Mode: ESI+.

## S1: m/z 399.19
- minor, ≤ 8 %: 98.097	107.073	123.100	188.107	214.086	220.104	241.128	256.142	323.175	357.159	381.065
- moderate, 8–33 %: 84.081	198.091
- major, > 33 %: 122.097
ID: Fragments with one fitting formula: 122.097 C8H12N+, 84.081 C5H10N+. Eluted at 282 s.

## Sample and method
Instrument: Q Exactive
Run type: standard
Material: mixture of 137 standard compounds
Method: Q Exactive
Dose: 10 uM
Dataset: 137 Standarts QE No Background
